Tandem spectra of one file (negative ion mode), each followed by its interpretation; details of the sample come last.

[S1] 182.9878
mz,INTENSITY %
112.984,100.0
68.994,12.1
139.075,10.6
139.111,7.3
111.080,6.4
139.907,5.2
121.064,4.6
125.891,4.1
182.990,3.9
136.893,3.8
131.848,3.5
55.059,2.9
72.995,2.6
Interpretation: Likely inorganic or metal-containing ion. Confidence 0.80. The spectrum may be mixed. Observed at 1511 s. Collision energy 21.5.

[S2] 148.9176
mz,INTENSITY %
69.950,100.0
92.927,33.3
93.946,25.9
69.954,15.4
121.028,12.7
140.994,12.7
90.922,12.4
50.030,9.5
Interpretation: Likely inorganic or metal-containing ion. Confidence 0.80. Observed at 1513 s. Collision energy 21.5.

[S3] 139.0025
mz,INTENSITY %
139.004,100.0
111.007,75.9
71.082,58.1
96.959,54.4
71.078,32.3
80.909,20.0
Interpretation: Likely inorganic or metal-containing ion. A better scan would help confirm this. Confidence 0.78. The spectrum may be mixed. Observed at 1510 s. Collision energy 21.5.

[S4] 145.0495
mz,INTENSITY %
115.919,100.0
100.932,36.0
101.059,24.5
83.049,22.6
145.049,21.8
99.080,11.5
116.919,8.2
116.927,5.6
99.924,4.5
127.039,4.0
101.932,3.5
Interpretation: Likely inorganic or metal-containing ion. A better scan would help confirm this. Confidence 0.78. The spectrum may be mixed. Observed at 1512 s. Collision energy 21.5.

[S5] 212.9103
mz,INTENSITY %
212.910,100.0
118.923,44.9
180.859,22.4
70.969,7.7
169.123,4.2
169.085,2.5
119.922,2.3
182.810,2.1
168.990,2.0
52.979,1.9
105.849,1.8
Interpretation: Likely inorganic or metal-containing ion. Confidence 0.80. Observed at 1511 s. Collision energy 21.5.

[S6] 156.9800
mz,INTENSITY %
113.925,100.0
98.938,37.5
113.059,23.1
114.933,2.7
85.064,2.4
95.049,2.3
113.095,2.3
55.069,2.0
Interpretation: Likely inorganic or metal-containing ion. Confidence 0.80. The spectrum may be mixed. Observed at 1510 s. Collision energy 21.5.

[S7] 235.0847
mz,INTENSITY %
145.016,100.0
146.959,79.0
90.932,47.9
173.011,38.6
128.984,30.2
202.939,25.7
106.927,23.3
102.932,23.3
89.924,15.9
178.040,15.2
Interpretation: Likely inorganic or metal-containing ion. A better scan would help confirm this. Confidence 0.78. Observed at 1511 s. Collision energy 21.5.

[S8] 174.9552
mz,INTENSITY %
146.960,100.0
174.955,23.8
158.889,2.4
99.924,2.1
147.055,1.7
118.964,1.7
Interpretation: Likely inorganic or metal-containing ion. A better scan would help confirm this. Confidence 0.78. Observed at 1514 s. Collision energy 21.5.

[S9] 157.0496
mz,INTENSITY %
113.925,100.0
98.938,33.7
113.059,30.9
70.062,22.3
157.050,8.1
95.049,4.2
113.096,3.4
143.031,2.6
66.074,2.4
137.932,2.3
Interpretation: Likely inorganic or metal-containing ion. Confidence 0.80. The spectrum may be mixed. Observed at 1511 s. Collision energy 21.5.

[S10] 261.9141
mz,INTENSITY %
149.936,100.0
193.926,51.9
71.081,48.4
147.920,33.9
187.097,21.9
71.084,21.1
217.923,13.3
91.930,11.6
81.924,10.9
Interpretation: Likely inorganic or metal-containing ion. Confidence 0.80. Observed at 1512 s. Collision energy 21.5.

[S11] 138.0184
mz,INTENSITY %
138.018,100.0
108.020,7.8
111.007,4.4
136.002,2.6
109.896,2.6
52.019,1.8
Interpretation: Likely inorganic or metal-containing ion. A better scan would help confirm this. Confidence 0.78. Observed at 1512 s. Collision energy 21.5.

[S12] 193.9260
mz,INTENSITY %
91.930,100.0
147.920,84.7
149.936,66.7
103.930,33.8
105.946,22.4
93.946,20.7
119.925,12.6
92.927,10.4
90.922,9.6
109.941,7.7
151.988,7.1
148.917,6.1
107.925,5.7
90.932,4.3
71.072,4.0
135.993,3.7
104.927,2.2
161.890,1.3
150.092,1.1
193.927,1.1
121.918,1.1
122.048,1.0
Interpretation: Likely inorganic or metal-containing ion. Confidence 0.80. Observed at 1511 s. Collision energy 21.5.

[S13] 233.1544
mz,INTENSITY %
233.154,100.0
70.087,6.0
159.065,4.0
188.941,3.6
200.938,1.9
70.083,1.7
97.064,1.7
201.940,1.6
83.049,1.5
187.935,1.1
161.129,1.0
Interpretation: Likely inorganic or metal-containing ion. A better scan would help confirm this. Confidence 0.78. Observed at 1514 s. Collision energy 21.5.

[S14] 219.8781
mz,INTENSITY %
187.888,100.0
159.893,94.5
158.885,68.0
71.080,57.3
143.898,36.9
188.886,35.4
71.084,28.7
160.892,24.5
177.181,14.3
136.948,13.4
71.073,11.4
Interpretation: Likely inorganic or metal-containing ion. Confidence 0.80. Observed at 1513 s. Collision energy 21.5.

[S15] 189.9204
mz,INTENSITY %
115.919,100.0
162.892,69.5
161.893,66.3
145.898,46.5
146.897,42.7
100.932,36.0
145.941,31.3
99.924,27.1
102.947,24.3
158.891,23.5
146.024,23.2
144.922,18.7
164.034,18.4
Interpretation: Likely inorganic or metal-containing ion. Confidence 0.80. Observed at 1513 s. Collision energy 21.5.

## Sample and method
Species: Solanum lycopersicum
Mass spectrometer: Thermo Q Exactive Plus Orbitrap
Extract: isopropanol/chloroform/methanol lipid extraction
Method: C30 reversed phase, negative mode
Material: roots
Strain: Moneymaker
Treatment: control (no waterlogging)
This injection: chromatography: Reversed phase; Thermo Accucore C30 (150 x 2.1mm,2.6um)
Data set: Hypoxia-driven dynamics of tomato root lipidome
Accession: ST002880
